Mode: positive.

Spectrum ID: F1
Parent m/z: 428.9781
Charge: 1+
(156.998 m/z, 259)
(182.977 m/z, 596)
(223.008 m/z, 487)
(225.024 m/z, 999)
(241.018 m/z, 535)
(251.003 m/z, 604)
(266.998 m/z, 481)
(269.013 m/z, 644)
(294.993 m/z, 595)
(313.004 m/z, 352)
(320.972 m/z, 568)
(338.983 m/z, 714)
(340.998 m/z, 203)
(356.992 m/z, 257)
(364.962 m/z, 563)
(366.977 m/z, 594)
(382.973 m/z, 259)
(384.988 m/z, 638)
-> Neutral losses: CO2 to 384.988, CH2O2 to 382.973, CH2O2 + H2O to 364.962. No formula scored well. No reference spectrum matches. Eluted at 2.1 min.

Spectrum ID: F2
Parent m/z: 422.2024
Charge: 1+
(62.049 m/z, 52)
(87.963 m/z, 61)
(127.048 m/z, 56)
(165.055 m/z, 117) C9H9O3+
(167.972 m/z, 63)
(171.992 m/z, 64)
(197.081 m/z, 999) C10H13O4+
(291.031 m/z, 59)
(336.242 m/z, 74)
(336.276 m/z, 168)
(336.332 m/z, 77)
(384.905 m/z, 70)
-> C18H32NO10+; most likely C18H28O10 as [M+NH4]+. No structure assigned. A better scan would help confirm this. Confidence 0.86. Eluted at 2.2 min.

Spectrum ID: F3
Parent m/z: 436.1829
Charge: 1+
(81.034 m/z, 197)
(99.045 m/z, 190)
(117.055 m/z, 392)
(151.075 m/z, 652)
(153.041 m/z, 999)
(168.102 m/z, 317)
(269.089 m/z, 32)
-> Fragments with one fitting formula: 117.055 C5H9O3+, 99.045 C5H7O2+, 81.034 C5H5O+. No formula scored well. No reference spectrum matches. Eluted at 2.2 min.

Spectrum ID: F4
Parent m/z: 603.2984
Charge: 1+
(95.086 m/z, 66) C7H11+
(119.086 m/z, 46) C9H11+
(262.308 m/z, 50)
(315.142 m/z, 363) C13H24NaO7+
(329.156 m/z, 128)
(456.210 m/z, 79)
(540.082 m/z, 64)
(554.890 m/z, 54)
(603.299 m/z, 999) C27H48NaO13+ (precursor)
-> C27H48NaO13+; most likely C27H48O13 as [M+Na]+. No structure assigned. A better scan would help confirm this. Confidence 0.92. Eluted at 7.2 min.

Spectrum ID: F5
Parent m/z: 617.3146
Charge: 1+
(81.071 m/z, 81) C6H9+
(83.086 m/z, 95) C6H11+
(93.070 m/z, 75) C7H9+
(95.086 m/z, 114) C7H11+
(109.102 m/z, 81) C8H13+
(119.086 m/z, 72) C9H11+
(121.101 m/z, 110) C9H13+
(133.101 m/z, 84) C10H13+
(135.117 m/z, 91) C10H15+
(145.101 m/z, 70) C11H13+
(149.133 m/z, 62) C11H17+
(159.117 m/z, 59) C12H15+
(161.132 m/z, 83) C12H17+
(173.133 m/z, 79) C13H17+
(221.154 m/z, 104) C14H21O2+
(301.216 m/z, 85) C20H29O2+
(329.157 m/z, 462) C14H26NaO7+
(617.315 m/z, 999) C28H50NaO13+ (precursor)
-> Tentative composition C28H50NaO13+. Another ion of the same compound would help confirm this. Confidence 0.73. Eluted at 7.5 min.

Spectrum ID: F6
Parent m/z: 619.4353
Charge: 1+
(97.102 m/z, 91) C7H13+
(109.101 m/z, 81) C8H13+
(133.101 m/z, 85) C10H13+
(135.117 m/z, 62) C10H15+
(145.101 m/z, 64) C11H13+
(147.117 m/z, 124) C11H15+
(161.133 m/z, 253) C12H17+
(175.148 m/z, 67) C13H19+
(201.164 m/z, 79) C15H21+
(209.117 m/z, 212) C12H17O3+
(231.174 m/z, 64) C16H23O+
(243.210 m/z, 62)
(253.195 m/z, 164) C19H25+
(257.226 m/z, 999) C19H29+
(271.205 m/z, 220) C19H27O+
(299.201 m/z, 294) C20H27O2+
(317.211 m/z, 593) C20H29O3+
(619.435 m/z, 136) C40H59O5+ (precursor)
-> Tentative composition C40H59O5+. Confidence 0.74. Eluted at 7.8 min.

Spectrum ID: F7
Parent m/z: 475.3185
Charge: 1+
(81.070 m/z, 25)
(95.086 m/z, 23)
(107.086 m/z, 25)
(109.102 m/z, 23)
(119.086 m/z, 29)
(121.102 m/z, 31)
(133.101 m/z, 26)
(147.116 m/z, 24)
(159.117 m/z, 22)
(321.183 m/z, 999) C20H26NaO2+
(339.193 m/z, 472) C20H28NaO3+
(362.209 m/z, 102)
-> Tentative composition C30H44NaO3+. Another ion of the same compound would help confirm this. Confidence 0.63. Eluted at 7.8 min.

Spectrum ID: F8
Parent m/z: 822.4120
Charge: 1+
(81.034 m/z, 31)
(109.029 m/z, 999) C6H5O2+
(109.102 m/z, 242) C8H13+
(127.039 m/z, 135) C6H7O3+
(127.112 m/z, 29)
(139.039 m/z, 34)
(169.050 m/z, 635) C8H9O4+
(184.073 m/z, 27)
(211.060 m/z, 430) C10H11O5+
(289.091 m/z, 63) C12H17O8+
(499.290 m/z, 21)
-> C38H64NO18+; most likely C38H60O18 as [M+NH4]+. No structure assigned. Confidence 0.90. Eluted at 8.0 min.

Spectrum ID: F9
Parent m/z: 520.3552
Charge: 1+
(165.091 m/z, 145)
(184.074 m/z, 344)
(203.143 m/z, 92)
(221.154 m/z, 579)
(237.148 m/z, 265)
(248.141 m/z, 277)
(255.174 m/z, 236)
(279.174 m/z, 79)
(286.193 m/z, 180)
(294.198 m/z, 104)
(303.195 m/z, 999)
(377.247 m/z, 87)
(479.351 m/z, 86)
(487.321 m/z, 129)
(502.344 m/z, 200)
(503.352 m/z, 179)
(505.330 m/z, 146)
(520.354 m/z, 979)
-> Neutral losses: H2O to 502.344. Formula candidates: C30H51NO4P+, score 0.54. If C30H51NO4P+: assigned ions: 502.344 C30H49NO3P+, 279.174 C20H23O+, 255.174 C18H23O+, 248.141 C11H23NO3P+, 203.143 C14H19O+, 184.074 C5H15NO4P+. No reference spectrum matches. Eluted at 8.1 min.

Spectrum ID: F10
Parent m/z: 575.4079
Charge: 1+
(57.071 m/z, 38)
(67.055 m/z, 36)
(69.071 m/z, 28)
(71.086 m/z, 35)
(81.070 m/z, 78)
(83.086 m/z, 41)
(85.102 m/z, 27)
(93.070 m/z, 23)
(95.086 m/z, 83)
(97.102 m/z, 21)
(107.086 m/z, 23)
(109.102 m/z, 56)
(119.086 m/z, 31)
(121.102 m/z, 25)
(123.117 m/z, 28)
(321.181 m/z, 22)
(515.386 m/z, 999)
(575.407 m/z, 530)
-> Neutral losses: C2H4O2 to 515.386. Formula candidates: C31H60O7P+, score 0.60. Top candidate: [M+H]+ of C31H59O7P. If C31H60O7P+: peaks explained: 515.386 C29H56O5P+, 109.102 C8H13+, 95.086 C7H11+, 83.086 C6H11+, 81.070 C6H9+. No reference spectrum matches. Eluted at 8.1 min.

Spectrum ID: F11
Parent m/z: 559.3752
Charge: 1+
(81.071 m/z, 37)
(95.086 m/z, 51) C7H11+
(107.086 m/z, 47) C8H11+
(109.101 m/z, 61) C8H13+
(119.086 m/z, 42) C9H11+
(121.101 m/z, 37)
(123.117 m/z, 52) C9H15+
(133.101 m/z, 30)
(177.055 m/z, 36)
(331.187 m/z, 48) C18H28NaO4+
(337.177 m/z, 695) C20H26NaO3+
(339.194 m/z, 72) C20H28NaO3+
(340.197 m/z, 52)
(341.202 m/z, 42)
(355.188 m/z, 999) C20H28NaO4+
(378.204 m/z, 166)
(471.349 m/z, 36)
(559.374 m/z, 488) C35H52NaO4+ (precursor)
-> C35H52NaO4+; most likely C35H52O4 as [M+Na]+. No structure assigned. Class: Prenol lipids. Confidence 0.87. Eluted at 8.4 min.

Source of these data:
Study organism: Viridiplantae
Acquired on: Orbitrap Fusion
Study design: Survey of n-butanol extracts of many plant species and tissues (leaf, stem, flower) collected from a botanical garden, analysed by LC-MS/MS for plant peptides and metabolites. Each species and tissue is mostly a single extract, so the design does not support matched comparisons.
Setting: botanical garden, adult live plants
Study: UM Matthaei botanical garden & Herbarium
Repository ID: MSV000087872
